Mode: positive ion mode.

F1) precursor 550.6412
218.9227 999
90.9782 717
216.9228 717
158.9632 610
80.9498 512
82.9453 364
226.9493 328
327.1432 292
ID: Likely inorganic or metal-containing ion. Estimated probability 0.80. It comes off at 13.1 min.

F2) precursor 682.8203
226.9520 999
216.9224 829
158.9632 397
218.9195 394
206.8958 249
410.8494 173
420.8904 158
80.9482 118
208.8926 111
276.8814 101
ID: Likely inorganic or metal-containing ion. Estimated probability 0.80. It comes off at 13.1 min.

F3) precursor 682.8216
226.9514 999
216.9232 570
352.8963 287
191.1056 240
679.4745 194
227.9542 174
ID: Likely inorganic or metal-containing ion. Estimated probability 0.80. It comes off at 13.0 min.

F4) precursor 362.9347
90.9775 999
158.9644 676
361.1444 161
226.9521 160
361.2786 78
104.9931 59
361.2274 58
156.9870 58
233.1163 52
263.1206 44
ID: Likely inorganic or metal-containing ion. Estimated probability 0.80. It comes off at 12.7 min.

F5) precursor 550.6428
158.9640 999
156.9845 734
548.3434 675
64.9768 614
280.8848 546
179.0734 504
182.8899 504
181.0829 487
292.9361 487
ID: Likely inorganic or metal-containing ion. A better scan would help confirm this. Estimated probability 0.74. It comes off at 11.7 min.

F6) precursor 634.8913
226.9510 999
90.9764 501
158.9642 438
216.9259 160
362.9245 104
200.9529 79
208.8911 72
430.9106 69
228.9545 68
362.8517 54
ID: Likely inorganic or metal-containing ion. Estimated probability 0.80. It comes off at 13.1 min.

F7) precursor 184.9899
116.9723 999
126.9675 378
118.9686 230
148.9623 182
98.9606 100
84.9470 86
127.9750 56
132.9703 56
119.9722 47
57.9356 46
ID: Likely inorganic or metal-containing ion. Estimated probability 0.80. It comes off at 10.9 min.

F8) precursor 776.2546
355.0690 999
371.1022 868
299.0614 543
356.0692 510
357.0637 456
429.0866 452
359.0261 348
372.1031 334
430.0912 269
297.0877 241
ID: Likely siloxane background ion. Estimated probability 0.95. It comes off at 10.7 min.

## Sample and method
Sample origin: Homo sapiens
Mass spectrometer: maXis
Preparation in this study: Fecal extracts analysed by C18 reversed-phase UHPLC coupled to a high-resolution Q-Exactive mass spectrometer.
Material: feces
Clinical group: ulcerative colitis
Dataset: IBD Severity Part 2 Human Samples
Keywords: Human, IBD, Fecal, Serum
MassIVE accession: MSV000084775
